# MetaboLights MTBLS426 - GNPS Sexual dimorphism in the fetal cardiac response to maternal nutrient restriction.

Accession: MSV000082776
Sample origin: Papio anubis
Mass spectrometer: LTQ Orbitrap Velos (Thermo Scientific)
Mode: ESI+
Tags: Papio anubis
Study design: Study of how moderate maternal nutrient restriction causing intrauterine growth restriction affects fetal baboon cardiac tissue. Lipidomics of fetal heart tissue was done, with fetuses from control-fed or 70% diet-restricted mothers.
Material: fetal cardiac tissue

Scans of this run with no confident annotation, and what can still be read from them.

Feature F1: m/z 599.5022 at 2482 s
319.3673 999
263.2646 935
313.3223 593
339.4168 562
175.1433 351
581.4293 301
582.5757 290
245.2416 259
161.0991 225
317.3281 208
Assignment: Tentative composition C39H67O4+. Some main peaks are unassigned, so the spectrum may be mixed.

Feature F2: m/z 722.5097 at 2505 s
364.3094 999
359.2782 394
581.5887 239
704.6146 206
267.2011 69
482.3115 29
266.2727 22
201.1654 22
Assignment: The ion is C41H73NO7P+. Class: Glycerophospholipids. A better scan would help confirm this. Estimated probability 0.98.

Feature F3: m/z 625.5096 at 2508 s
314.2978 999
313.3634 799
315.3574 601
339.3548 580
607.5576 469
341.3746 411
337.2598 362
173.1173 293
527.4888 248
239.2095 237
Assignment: Fragments with one fitting formula: 173.1173 C9H17O3+.
